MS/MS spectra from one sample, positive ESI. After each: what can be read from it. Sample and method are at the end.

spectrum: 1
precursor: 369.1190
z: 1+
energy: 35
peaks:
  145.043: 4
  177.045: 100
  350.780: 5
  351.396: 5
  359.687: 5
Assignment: Tentative formulas, best first: C18H17N4O5+ (score 0.09, explains 35%). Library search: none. RT 2522 s.

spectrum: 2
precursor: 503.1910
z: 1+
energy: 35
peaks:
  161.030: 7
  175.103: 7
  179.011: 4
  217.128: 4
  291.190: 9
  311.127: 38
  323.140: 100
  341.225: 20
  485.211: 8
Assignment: Formula: undetermined. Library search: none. RT 2572 s.

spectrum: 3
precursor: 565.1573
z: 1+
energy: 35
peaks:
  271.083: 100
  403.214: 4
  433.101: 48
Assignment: Composition C26H29O14+; not identified further. A better scan would help confirm this. RT 2547 s.

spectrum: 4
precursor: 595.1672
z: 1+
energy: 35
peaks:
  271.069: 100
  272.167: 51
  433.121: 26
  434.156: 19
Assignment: Composition C27H31O15+; not identified further. A better scan would help confirm this. RT 2580 s.

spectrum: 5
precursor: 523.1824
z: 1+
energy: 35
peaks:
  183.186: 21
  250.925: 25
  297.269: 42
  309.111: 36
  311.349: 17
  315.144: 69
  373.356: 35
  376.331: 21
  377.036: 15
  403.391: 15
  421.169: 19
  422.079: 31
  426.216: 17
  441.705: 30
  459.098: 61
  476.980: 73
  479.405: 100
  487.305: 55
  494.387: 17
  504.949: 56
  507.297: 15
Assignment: Ion formula probably C25H31O12+. A better scan would help confirm this. Much of the strong signal is not assigned to this ion. RT 2535 s.

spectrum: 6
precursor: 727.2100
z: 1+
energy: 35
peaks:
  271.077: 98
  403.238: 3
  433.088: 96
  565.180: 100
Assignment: Tentative formulas, best first: C36H36N2NaO13+ (score 0.22, explains 86%). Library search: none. RT 2540 s.

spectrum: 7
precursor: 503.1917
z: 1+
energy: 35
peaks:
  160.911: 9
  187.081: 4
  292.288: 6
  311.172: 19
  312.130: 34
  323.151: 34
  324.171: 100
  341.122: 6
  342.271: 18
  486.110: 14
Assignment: Tentative formulas, best first: C25H31F3KN2O3+ (score 0.16, explains 69%). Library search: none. RT 2578 s.

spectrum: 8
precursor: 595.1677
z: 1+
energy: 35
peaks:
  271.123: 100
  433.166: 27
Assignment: Composition C27H31O15+; not identified further. A better scan would help confirm this. Much of the strong signal is not assigned to this ion. RT 2574 s.

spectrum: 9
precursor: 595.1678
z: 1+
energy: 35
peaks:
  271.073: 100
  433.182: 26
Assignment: Composition C27H31O15+; not identified further. A better scan would help confirm this. RT 2575 s.

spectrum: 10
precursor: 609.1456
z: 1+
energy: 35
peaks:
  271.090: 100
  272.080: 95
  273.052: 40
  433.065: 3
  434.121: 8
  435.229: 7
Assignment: Ion formula probably C27H29O16+. A better scan would help confirm this. Much of the strong signal is not assigned to this ion. RT 2519 s.

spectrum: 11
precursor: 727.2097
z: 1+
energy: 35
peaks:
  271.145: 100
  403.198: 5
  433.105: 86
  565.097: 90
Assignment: Tentative formulas, best first: C31H40N2O16P+ (score 0.11, explains 97%). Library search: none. RT 2534 s.

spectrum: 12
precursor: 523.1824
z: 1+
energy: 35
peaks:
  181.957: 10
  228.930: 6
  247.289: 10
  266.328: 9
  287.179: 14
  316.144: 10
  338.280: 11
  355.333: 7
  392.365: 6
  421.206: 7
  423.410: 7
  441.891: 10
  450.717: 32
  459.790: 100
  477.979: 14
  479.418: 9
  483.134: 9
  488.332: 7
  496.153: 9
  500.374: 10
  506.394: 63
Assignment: Ion formula probably C25H31O12+. A better scan would help confirm this. Much of the strong signal is not assigned to this ion. RT 2541 s.

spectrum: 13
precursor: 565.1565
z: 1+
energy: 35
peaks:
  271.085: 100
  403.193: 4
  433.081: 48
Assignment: Composition C26H29O14+; not identified further. A better scan would help confirm this. Much of the strong signal is not assigned to this ion. RT 2542 s.

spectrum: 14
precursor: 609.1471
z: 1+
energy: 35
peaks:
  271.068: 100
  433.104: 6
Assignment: Ion formula probably C27H29O16+. A better scan would help confirm this. RT 2533 s.

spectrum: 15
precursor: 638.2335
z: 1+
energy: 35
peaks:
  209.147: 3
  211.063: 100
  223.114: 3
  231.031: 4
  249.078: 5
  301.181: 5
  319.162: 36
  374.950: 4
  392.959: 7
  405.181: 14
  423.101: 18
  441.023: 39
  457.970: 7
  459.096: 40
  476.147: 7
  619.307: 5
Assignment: Formula: undetermined. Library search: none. RT 2565 s.

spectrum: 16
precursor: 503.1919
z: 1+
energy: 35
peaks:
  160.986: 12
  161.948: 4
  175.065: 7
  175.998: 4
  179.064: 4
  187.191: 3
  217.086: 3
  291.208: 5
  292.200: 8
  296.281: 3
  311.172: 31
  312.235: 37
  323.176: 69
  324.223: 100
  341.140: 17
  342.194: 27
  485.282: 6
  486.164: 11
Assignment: Precursor loses NH3 to 486.164, C6H10O5 to 341.140. Formula: undetermined. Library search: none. RT 2550 s.

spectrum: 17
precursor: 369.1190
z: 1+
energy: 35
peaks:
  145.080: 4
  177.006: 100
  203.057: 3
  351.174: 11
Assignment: Tentative formulas, best first: C18H17N4O5+ (score 0.15, explains 50%). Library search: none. RT 2526 s.

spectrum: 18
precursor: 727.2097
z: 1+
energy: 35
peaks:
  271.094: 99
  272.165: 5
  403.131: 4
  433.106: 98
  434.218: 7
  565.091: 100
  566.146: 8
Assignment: Tentative formulas, best first: C36H36N2NaO13+ (score 0.30, explains 93%). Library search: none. RT 2536 s.

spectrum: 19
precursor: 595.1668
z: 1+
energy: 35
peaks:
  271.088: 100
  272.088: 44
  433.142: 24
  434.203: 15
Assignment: Composition C27H31O15+; not identified further. A better scan would help confirm this. Much of the strong signal is not assigned to this ion. RT 2578 s.

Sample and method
Listed for the study as a whole: Petroselinum crispum, blank sample
MS platform: LTQ-FT (Thermo Fisher Scientific)
Run details: organism: Petroselinum crispum; tissue: root; cultivar: Paramount; treatment: cultivation shelf grown, 34S labeled
Dataset: LC-MS analysis of parsley
Accession: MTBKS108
